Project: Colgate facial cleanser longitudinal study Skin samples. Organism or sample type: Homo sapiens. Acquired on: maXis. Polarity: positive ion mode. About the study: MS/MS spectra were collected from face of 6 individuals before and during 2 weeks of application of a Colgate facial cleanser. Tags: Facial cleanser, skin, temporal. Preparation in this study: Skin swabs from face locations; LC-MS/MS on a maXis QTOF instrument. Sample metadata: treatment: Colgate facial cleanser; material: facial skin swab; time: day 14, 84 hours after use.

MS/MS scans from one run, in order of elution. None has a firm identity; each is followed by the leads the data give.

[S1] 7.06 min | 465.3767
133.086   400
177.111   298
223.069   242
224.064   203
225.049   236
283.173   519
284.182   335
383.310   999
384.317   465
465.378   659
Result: Ion formula probably C25H53O7+. Some main peaks are unassigned, so the spectrum may be mixed.

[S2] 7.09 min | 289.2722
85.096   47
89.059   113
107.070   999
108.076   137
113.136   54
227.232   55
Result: Likely formula C17H36O3 ([M+H]+, ion C17H37O3+). A better scan would help confirm this. (p = 0.89).
Ranked candidates for C17H36O3 [M+H]+: 2-(2-tridecoxyethoxy)ethanol, CCCCCCCCCCCCCOCCOCCO: 0.10 | other: 0.90
Peaks: 107.070 C4H11O3+

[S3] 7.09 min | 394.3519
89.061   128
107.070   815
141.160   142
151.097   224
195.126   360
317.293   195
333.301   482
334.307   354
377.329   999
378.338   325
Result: Ion formula probably C21H48NO5+. This ion alone may not settle the call.

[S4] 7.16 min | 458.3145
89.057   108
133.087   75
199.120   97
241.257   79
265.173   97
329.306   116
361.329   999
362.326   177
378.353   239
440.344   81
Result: [M+NH4]+ of C21H44O7S; a weak lead is 2-[2-(2-pentadecoxyethoxy)ethoxy]ethyl hydrogen sulfate, CCCCCCCCCCCCCCCOCCOCCOCCOS(=O)(=O)O or something close to it. A better scan would help confirm this. (p = 0.58).
Ranked candidates for C21H44O7S [M+NH4]+: 2-[2-(2-pentadecoxyethoxy)ethoxy]ethyl hydrogen sulfate, CCCCCCCCCCCCCCCOCCOCCOCCOS(=O)(=O)O: 0.58 | other: 0.42
Peaks: 133.087 C6H13O3+ | 329.306 C20H41O3+ | 361.329 C21H45O4+ loss of H3NO3S | 362.326 C20H44NO4+ loss of CH4O3S

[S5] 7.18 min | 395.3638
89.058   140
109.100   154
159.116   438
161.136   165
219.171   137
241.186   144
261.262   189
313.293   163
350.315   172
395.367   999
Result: The ion is C29H47+. A better scan would help confirm this. Some main peaks are unassigned, so the spectrum may be mixed.

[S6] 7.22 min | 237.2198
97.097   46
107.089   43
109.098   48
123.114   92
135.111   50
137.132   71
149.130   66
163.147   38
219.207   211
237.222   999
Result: Likely formula C16H28O ([M+H]+, ion C16H29O+).

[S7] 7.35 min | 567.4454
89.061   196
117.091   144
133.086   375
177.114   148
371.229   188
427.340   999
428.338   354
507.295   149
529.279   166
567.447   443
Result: The ion is C30H63O9+. A better scan would help confirm this.

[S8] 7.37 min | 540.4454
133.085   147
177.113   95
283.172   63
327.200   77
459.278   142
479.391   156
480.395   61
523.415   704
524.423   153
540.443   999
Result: Ion formula probably C28H62NO8+. This ion alone may not settle the call.

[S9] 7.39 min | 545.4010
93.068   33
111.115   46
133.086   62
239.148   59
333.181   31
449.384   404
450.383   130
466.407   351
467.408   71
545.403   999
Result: Ion formula probably C28H58NaO8+. This ion alone may not settle the call.

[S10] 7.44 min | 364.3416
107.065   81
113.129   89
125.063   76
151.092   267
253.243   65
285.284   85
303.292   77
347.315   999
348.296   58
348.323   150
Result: Ion formula probably C20H46NO4+. This ion alone may not settle the call. (p = 0.81).
Peaks: 347.315 C20H43O4+ loss of NH3

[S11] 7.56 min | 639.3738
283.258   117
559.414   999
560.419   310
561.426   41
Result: Likely formula C29H60O11S ([M+Na]+, ion C29H60NaO11S+). (p = 0.86).
Ranked candidates for C29H60O11S [M+Na]+: CCCCCCCCCCCCCCCOCCOCCOCCOCCOCCOCCOCCOS(=O)(=O)O (in silico): 0.20 | other: 0.80
Peaks: 559.414 C29H60NaO8+ loss of SO3

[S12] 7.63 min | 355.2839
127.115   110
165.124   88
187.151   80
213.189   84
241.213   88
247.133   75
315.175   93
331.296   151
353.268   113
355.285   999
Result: Ion formula probably C21H39O4+. A better scan would help confirm this.

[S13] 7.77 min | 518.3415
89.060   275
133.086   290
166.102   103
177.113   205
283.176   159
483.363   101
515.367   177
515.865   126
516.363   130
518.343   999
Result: Low-mass fragments fit 89.060 C4H9O2+. Commonly read as 89.060 (polyethylene glycol unit), though other structures fit.

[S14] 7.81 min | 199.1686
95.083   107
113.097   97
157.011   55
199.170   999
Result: Likely formula C12H22O2 ([M+H]+, ion C12H23O2+).

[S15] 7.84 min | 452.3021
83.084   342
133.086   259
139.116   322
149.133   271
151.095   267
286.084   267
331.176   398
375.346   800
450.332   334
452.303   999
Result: Low-mass fragments fit 149.133 C11H17+.
